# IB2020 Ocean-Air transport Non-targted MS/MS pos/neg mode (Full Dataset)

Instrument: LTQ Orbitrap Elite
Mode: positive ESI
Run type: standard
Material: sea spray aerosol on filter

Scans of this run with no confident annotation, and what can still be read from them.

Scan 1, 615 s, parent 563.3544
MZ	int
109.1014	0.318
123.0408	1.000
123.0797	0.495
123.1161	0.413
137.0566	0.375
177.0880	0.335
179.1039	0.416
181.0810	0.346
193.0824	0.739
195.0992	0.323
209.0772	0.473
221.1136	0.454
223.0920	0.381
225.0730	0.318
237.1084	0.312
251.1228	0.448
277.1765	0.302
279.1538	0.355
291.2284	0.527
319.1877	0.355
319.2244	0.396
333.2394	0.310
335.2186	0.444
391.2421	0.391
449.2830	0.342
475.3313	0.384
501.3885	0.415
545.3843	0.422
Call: Fragments with one fitting formula: 123.1161 C9H15+, 109.1014 C8H13+.

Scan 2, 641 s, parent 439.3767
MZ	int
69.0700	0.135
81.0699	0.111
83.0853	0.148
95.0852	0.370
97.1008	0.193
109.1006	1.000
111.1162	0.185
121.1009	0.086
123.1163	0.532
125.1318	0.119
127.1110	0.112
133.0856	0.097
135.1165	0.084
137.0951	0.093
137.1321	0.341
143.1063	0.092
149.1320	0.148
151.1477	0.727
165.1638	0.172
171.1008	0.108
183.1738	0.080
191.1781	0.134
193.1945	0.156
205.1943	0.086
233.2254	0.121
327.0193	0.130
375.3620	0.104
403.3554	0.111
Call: C27H51O4+; most likely C27H50O4 as [M+H]+. No structure assigned.
Peak formulas, by exact mass: 69.0700 C5H9+; 81.0699 C6H9+; 83.0853 C6H11+; 95.0852 C7H11+; 97.1008 C7H13+; 109.1006 C8H13+; 111.1162 C8H15+; 121.1009 C9H13+; 123.1163 C9H15+; 125.1318 C9H17+; 127.1110 C8H15O+; 135.1165 C10H15+; 137.0951 C9H13O+; 137.1321 C10H17+; 143.1063 C8H15O2+; 149.1320 C11H17+; 151.1477 C11H19+; 165.1638 C12H21+; 171.1008 C9H15O3+; 183.1738 C12H23O+; 191.1781 C14H23+; 193.1945 C14H25+; 205.1943 C15H25+; 233.2254 C17H29+; 375.3620 C26H47O+ loss of CH2O2 + H2O; 403.3554 C27H47O2+ loss of 2 H2O

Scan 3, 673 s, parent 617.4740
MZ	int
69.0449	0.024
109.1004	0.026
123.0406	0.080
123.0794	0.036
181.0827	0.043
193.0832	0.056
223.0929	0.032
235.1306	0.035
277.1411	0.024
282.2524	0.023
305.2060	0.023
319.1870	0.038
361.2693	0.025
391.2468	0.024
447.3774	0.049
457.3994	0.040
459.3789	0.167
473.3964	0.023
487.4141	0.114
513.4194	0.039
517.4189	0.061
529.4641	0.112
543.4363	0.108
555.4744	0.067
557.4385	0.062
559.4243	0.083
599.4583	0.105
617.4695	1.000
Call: C36H66NaO6+; most likely C36H66O6 as [M+Na]+. No structure assigned. A better scan would help confirm this.
Peak formulas, by exact mass: 109.1004 C8H13+; 123.0406 C5H8NaO2+; 181.0827 C8H14NaO3+; 193.0832 C9H14NaO3+; 223.0929 C10H16NaO4+; 305.2060 C17H30NaO3+; 361.2693 C21H38NaO3+; 391.2468 C21H36NaO5+; 447.3774 C27H52NaO3+; 487.4141 C32H55O3+; 517.4189 C31H58NaO4+; 555.4744 C35H64NaO3+ loss of CH2O3; 599.4583 C36H64NaO5+ loss of H2O; 617.4695 C36H66NaO6+ precursor
